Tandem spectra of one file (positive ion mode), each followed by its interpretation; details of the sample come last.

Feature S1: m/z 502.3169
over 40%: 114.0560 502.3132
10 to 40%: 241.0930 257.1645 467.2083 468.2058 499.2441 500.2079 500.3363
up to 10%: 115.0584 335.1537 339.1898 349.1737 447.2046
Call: No confident formula. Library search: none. Retention time: 4.2 min.

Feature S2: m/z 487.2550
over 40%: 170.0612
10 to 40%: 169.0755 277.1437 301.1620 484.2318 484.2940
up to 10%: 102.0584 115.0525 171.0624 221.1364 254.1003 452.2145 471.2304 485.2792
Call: No confident formula. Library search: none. Retention time: 4.2 min.

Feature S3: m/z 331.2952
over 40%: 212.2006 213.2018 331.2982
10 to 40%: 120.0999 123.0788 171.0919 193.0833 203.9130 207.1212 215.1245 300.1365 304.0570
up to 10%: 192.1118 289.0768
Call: No confident formula. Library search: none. Retention time: 4.3 min.

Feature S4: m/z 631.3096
over 40%: 313.1521 [C16H22N2NaO3+] 629.2959 631.3121 [precursor]
10 to 40%: 89.0589 133.0827 291.1697 [C16H23N2O3+] 315.1638 [C11H24N4NaO5+] 339.1305 381.1455 382.1508 448.8954 590.3115 [C33H42N4O6+•]
up to 10%: 181.0964 [C9H13N2O2+] 270.0988
Call: Ion C33H44N4NaO7+, likely [M+Na]+ of C33H44N4O7; structure open. Another ion of the same compound would help confirm this. Retention time: 4.4 min.

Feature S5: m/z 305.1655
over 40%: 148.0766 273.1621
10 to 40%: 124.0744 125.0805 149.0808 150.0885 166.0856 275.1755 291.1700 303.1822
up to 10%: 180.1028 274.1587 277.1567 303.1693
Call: No confident formula. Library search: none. Retention time: 4.4 min.

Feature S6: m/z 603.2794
over 40%: 289.1554 [C16H21N2O3+] 301.1530 478.1932
10 to 40%: 133.0856 227.1183 [C14H15N2O+] 255.1098 256.1204 [C15H16N2O2+•] 273.1204 [C12H19NO6+•] 302.1680 305.1533 [C21H21O2+] 357.1550 [C18H21N4O4+] 484.2407 601.2603 603.2759 [precursor]
Call: Tentative composition C33H39N4O7+. This scan alone may not settle the call. Retention time: 4.5 min.

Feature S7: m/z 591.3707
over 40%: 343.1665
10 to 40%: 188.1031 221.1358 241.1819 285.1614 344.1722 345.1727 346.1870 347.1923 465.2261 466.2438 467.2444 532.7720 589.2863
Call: No confident formula. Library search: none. Retention time: 4.7 min.

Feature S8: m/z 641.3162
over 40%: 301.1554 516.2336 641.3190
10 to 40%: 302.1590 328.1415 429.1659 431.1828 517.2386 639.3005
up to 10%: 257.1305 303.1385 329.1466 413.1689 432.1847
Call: Ranked ion formulas (unconfirmed): C31H46N4NaO9+ (91% of fragment height). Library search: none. Retention time: 4.8 min.

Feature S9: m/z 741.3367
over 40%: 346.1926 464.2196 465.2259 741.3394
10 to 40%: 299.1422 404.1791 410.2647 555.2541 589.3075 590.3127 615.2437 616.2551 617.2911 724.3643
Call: No confident formula. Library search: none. Retention time: 4.8 min.

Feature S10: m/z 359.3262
over 40%: 240.2319 [C15H30NO+ loss of C5H13NO2]
10 to 40%: 241.2326 359.3269 [precursor]
up to 10%: 82.0806 83.0867 120.1003 121.1019 [C9H13+] 124.0766 124.1051 143.0897 155.0923 173.0601 343.2308 356.9474
Call: Tentative composition C20H43N2O3+. This scan alone may not settle the call. Retention time: 4.8 min.
Possible structures for C20H43N2O3 [M]+ (probability): CCCCCCCCCCCC(=O)NCCC[N+](C)(C)CC(O)CO, p=32%; something else, p=68%

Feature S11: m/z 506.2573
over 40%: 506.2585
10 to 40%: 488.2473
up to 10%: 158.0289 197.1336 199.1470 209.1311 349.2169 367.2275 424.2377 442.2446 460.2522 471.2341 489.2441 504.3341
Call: Neutral losses: H2O to 488.2473, CH2O2 to 460.2522. No confident formula. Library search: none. Retention time: 4.9 min.

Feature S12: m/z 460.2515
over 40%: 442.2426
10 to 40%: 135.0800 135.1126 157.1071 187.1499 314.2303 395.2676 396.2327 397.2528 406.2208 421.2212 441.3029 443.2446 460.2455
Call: Small ions: 135.1126 C5H15N2O2+, 135.0800 C9H11O+. No confident formula. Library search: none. Retention time: 5.4 min.

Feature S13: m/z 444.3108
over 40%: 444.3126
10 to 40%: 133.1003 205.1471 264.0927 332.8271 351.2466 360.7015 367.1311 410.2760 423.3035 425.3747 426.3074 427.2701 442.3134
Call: Tentative composition C27H42NO4+. This scan alone may not settle the call. Much of the strong signal is not assigned to this ion. Retention time: 5.5 min.

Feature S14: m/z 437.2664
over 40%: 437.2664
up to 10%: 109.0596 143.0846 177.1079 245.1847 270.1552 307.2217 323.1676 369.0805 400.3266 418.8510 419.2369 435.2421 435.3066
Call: Composition C26H38NaO4+; not identified further. Another ion of the same compound would help confirm this. Retention time: 5.6 min.

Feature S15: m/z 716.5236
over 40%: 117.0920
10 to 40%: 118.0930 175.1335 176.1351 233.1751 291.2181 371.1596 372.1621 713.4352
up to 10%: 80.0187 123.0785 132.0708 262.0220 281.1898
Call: Tentatively PPG (12), CC(O)COC(C)COC(C)COC(C)COC(C)COC(C)COC(C)COC(C)COC(C)COC(C)COC(C)COC(C)CO (C36H74O13, [M+H]+). Class: Organooxygen compounds. The selected precursor is its M+1 isotope peak. Retention time: 5.6 min.

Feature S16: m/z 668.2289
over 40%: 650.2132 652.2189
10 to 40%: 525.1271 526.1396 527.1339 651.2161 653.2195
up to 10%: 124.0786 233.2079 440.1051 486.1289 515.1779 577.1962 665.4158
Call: No confident formula. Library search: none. Retention time: 5.8 min.

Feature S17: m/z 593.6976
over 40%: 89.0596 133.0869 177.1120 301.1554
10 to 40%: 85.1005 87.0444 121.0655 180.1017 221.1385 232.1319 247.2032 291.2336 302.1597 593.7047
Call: Small ions: 89.0596 C4H9O2+, 87.0444 C4H7O2+. Possible markers: 89.0596 (polyethylene glycol unit). No confident formula. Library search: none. Retention time: 6.2 min.

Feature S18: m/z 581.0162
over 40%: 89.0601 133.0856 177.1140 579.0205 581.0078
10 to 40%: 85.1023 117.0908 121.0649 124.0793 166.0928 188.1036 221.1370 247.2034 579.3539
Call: Small ions: 133.0856 C6H13O3+, 121.0649 C8H9O+, 117.0908 C6H13O2+, 89.0601 C4H9O2+. Possible markers: 133.0856 (polyethylene glycol unit), 89.0601 (polyethylene glycol unit). No confident formula. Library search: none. Retention time: 6.2 min.

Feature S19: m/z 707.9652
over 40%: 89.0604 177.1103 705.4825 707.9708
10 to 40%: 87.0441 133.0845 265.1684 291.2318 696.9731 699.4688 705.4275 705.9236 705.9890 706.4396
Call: Small ions: 87.0441 C4H7O2+. No confident formula. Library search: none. Retention time: 6.4 min.

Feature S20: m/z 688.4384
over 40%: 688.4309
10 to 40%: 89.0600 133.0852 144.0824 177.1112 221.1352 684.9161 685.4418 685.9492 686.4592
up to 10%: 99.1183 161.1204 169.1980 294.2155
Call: Small ions: 89.0600 C4H9O2+. Possible markers: 89.0600 (polyethylene glycol unit). No confident formula. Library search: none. Retention time: 6.4 min.

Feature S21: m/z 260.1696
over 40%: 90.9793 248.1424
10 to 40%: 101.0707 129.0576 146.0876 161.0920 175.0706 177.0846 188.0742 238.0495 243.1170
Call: Reads as calcium adduct ion (CaC15H26N+). This scan alone may not settle the call. Retention time: 9.3 min.

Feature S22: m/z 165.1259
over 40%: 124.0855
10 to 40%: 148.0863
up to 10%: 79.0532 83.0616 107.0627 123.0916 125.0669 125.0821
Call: Small ions: 123.0916 C7H11N2+. No confident formula. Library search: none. Retention time: 10.1 min.

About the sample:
Source: Homo sapiens
MS platform: maXis impact HD
Study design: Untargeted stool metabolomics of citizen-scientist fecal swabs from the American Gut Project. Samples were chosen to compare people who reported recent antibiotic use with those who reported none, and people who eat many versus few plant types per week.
Extract: 90% ethanol-water
Material: stool (fecal swab)
Method: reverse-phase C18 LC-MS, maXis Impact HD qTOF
Project: American Gut Phase 1 - Metabolomics
MassIVE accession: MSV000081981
